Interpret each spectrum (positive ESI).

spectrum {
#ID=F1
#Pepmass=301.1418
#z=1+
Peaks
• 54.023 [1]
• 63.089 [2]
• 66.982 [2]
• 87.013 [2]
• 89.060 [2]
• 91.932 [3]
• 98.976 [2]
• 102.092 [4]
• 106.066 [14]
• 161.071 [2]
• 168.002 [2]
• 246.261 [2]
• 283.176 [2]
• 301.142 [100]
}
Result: Fragments with one fitting formula: 106.066 C7H8N+, 89.060 C4H9O2+. Commonly read as 89.060 (polyethylene glycol unit), though other structures fit. Retention 1.3 min.

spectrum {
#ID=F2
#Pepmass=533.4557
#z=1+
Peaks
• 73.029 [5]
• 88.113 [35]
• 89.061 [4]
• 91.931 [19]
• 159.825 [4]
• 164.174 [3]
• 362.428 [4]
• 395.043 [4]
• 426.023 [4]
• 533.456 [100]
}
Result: The ion is C32H62NaO4+. This ion alone may not settle the call. Retention 1.3 min.

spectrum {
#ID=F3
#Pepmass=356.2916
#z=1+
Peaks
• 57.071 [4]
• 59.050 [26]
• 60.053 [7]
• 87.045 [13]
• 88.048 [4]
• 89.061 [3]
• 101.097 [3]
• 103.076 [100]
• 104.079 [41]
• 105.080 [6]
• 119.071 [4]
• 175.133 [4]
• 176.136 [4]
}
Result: Fragments with one fitting formula: 87.045 C4H7O2+, 59.050 C3H7O+. Retention 1.5 min.

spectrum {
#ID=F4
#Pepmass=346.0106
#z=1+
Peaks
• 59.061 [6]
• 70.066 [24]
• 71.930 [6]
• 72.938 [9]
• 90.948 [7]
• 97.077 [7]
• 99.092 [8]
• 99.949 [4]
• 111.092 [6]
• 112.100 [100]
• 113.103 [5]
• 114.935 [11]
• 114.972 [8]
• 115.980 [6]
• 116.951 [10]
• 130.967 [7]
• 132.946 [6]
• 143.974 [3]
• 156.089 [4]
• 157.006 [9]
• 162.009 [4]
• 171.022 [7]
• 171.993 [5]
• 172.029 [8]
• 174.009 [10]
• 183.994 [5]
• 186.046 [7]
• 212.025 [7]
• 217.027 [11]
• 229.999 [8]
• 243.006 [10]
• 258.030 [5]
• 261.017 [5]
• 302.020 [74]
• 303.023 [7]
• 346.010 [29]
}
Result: Fragments with one fitting formula: 111.092 C6H11N2+, 99.092 C5H11N2+, 97.077 C5H9N2+, 70.066 C4H8N+, 59.061 C2H7N2+. Commonly read as 70.066 (proline immonium), though other structures fit. Retention 1.5 min.

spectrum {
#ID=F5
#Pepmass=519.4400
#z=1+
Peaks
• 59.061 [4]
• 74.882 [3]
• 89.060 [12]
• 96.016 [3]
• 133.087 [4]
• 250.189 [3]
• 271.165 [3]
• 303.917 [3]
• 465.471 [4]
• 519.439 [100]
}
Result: The ion is C31H60NaO4+. This ion alone may not settle the call. Retention 1.1 min.

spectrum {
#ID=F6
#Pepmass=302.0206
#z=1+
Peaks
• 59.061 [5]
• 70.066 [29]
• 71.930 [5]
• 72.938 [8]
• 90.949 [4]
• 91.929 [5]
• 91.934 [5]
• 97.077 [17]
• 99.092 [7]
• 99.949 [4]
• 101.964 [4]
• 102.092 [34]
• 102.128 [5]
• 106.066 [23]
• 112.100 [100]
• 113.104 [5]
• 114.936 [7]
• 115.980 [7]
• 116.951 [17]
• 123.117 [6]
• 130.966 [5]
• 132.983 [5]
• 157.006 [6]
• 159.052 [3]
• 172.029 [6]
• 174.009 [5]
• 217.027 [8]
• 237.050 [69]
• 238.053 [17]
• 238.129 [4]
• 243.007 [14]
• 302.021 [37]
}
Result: Fragments with one fitting formula: 99.092 C5H11N2+, 97.077 C5H9N2+, 70.066 C4H8N+. Commonly read as 70.066 (proline immonium), though other structures fit. Retention 1.5 min.

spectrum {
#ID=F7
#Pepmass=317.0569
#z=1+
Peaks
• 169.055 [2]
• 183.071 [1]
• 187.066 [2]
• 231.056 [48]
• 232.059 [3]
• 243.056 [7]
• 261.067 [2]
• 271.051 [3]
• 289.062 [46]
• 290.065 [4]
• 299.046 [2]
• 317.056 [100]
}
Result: Mass differences fit C2H2O3 to 243.056, C3H2O3 to 231.056. Formula candidates: C9H19O8P2+ (score 0.14, explains 94%). Retention 1.5 min.

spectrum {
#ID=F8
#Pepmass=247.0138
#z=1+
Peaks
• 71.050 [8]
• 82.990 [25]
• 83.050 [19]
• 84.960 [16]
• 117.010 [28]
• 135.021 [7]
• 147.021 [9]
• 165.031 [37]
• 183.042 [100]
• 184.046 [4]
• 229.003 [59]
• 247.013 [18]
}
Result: Ion C5H13O7P2+, likely [M+H]+ of C5H12O7P2; structure open. Retention 1.5 min.
Fragment ions: 71.050 = C4H7O+; 82.990 = H4O3P+; 83.050 = C5H7O+; 135.021 = C4H8O3P+; 147.021 = C5H8O3P+; 165.031 = C5H10O4P+; 229.003 = C5H11O6P2+; 247.013 = C5H13O7P2+ precursor

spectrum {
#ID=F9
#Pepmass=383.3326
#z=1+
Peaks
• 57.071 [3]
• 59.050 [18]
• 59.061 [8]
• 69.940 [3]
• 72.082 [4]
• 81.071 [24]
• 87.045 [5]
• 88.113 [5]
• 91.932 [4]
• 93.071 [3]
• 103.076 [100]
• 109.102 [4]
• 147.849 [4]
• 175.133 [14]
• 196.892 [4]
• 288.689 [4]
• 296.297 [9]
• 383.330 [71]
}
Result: Tentative composition C27H43O+. A better scan would help confirm this. Some main peaks are unassigned, so the spectrum may be mixed. Retention 1.0 min.

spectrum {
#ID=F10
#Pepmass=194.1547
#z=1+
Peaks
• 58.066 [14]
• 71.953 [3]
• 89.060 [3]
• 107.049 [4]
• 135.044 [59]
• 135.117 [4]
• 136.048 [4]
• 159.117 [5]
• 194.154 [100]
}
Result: Ion C12H20NO+, likely [M+H]+ of C12H19NO; structure open. Retention 1.5 min.

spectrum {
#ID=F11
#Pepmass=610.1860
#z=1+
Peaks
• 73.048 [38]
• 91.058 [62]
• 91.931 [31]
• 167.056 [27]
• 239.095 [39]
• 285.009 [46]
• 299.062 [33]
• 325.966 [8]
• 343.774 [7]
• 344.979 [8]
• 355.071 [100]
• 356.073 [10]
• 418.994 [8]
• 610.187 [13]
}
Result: Likely siloxane background ion. Retention 1.2 min.

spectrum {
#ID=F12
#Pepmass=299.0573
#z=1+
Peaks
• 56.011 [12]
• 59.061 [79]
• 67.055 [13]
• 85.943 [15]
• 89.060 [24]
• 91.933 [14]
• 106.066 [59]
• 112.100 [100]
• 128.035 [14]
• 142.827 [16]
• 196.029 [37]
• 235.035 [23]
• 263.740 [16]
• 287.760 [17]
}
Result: Fragments with one fitting formula: 128.035 C5H6NO3+, 106.066 C7H8N+, 89.060 C4H9O2+, 67.055 C5H7+, 59.061 C2H7N2+. Commonly read as 89.060 (polyethylene glycol unit), though other structures fit. Retention 1.6 min.

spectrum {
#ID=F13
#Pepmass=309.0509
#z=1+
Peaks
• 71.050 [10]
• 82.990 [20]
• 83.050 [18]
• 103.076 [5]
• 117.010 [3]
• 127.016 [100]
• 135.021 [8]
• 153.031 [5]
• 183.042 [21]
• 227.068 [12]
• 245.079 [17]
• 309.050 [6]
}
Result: Tentative composition C7H19O9P2+. Retention 1.5 min.
Candidates for C7H18O9P2 [M+H]+, with the chance of each: COP(=O)(OC)OCC(CO)(CO)COP(O)O (in silico) 0.14; something else 0.86
Fragment ions: 71.050 = C4H7O+; 82.990 = H4O3P+; 83.050 = C5H7O+; 103.076 = C5H11O2+; 127.016 = C2H8O4P+; 135.021 = C4H8O3P+; 153.031 = C4H10O4P+; 183.042 = C5H12O5P+; 227.068 = C7H16O6P+; 309.050 = C7H19O9P2+ precursor

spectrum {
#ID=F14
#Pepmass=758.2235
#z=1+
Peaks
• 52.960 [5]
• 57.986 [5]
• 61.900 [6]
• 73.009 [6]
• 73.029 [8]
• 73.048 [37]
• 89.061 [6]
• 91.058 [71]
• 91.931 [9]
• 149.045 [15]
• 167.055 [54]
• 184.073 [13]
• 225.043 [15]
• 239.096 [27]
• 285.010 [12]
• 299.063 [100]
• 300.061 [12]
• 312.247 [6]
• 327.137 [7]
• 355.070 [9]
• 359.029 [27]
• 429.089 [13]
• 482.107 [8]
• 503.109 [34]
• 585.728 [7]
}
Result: Likely siloxane background ion. Retention 1.5 min.

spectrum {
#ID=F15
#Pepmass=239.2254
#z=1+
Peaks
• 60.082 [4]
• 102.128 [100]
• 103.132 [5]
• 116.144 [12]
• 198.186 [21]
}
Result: Fragments with one fitting formula: 116.144 C7H18N+, 102.128 C6H16N+. Retention 1.5 min.

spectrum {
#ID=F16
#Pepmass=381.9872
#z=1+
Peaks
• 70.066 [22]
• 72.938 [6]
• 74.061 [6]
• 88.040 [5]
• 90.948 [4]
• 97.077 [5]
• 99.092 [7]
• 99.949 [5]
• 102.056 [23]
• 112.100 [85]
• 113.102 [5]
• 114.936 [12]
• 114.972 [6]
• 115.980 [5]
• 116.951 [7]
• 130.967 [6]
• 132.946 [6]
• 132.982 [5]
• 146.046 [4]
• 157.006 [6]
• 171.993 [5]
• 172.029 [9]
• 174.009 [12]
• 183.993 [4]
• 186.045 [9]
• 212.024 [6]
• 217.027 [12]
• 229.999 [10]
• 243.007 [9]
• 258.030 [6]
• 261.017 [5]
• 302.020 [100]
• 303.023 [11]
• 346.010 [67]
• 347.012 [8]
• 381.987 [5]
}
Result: Reads as iron adduct ion (FeC13H12NO9+). Retention 1.6 min.

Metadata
Organism or sample type: Homo sapiens
Instrument: Q-Exactive
Preparation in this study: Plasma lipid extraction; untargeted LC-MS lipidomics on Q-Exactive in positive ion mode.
Clinical group: normal control
Material: plasma
Method: positive mode LC-MS, Q-Exactive
Dataset: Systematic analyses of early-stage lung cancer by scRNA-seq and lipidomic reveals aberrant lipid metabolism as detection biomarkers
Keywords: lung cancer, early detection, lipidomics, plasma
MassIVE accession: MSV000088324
